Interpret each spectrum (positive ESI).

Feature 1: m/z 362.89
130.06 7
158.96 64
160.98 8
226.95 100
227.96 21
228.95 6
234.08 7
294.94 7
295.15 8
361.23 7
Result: Likely inorganic or metal-containing ion. Confidence 0.80. Elutes at 12.2 min.

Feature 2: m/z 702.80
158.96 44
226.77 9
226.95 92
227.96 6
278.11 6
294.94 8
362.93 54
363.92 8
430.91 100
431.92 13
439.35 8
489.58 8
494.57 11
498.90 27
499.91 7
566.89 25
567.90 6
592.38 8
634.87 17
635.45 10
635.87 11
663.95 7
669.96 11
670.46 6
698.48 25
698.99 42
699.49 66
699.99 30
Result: Reads as salt cluster ion (C9H8O16ClF3Na7K2+). Confidence 0.51. Elutes at 11.4 min.

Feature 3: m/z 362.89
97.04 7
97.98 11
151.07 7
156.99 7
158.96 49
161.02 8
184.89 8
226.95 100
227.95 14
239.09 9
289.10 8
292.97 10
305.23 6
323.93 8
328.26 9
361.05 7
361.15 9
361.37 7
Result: Likely inorganic or metal-containing ion. Confidence 0.80. Elutes at 11.7 min.

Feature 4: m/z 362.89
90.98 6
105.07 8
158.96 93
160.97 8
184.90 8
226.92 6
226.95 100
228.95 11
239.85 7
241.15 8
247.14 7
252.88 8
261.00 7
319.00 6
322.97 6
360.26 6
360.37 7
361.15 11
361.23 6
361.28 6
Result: Likely inorganic or metal-containing ion. Confidence 0.80. Elutes at 11.2 min.

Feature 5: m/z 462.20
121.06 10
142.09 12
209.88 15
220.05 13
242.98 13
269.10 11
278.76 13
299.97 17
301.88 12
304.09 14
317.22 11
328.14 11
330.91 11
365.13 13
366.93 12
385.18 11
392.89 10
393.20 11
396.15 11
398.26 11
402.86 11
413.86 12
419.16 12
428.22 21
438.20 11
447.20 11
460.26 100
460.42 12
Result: Tentative composition C21H39Cl2KNO3+. This ion alone may not settle the call. Elutes at 6.6 min.

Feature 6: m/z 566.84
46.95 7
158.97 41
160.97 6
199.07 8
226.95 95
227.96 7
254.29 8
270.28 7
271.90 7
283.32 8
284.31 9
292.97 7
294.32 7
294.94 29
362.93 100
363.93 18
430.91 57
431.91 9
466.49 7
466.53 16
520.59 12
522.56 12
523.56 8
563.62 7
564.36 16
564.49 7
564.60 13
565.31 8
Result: Likely inorganic or metal-containing ion. Confidence 0.80. Elutes at 12.3 min.

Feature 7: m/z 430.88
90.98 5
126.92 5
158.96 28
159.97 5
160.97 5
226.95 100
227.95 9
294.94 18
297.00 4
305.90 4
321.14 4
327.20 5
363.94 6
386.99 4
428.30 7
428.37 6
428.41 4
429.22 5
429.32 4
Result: Likely inorganic or metal-containing ion. Confidence 0.80. Elutes at 12.0 min.

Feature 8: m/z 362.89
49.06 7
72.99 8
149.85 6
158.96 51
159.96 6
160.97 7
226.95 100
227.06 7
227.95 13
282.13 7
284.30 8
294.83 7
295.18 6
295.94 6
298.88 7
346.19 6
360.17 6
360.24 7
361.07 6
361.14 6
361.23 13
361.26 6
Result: Likely inorganic or metal-containing ion. Confidence 0.80. Elutes at 11.1 min.

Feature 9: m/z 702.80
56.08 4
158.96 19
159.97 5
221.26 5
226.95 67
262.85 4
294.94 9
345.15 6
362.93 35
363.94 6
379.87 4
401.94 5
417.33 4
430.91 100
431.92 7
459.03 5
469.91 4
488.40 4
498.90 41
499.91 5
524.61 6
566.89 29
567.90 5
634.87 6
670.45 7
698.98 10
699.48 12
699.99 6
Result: Reads as salt cluster ion (C9H8O16ClF3Na7K2+). Confidence 0.51. Elutes at 11.9 min.

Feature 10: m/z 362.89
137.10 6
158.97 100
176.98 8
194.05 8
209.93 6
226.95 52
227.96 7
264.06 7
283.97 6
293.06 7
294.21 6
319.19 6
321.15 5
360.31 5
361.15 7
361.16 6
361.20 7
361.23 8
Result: Likely inorganic or metal-containing ion. Confidence 0.80. Elutes at 11.7 min.

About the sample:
Source: Cyanobacteria
Acquired on: maXis
Preparation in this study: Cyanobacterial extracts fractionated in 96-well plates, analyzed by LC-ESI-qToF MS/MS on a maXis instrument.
Method: LC-ESI-qToF MS/MS, maXis
Study: Cyanobacteria
Repository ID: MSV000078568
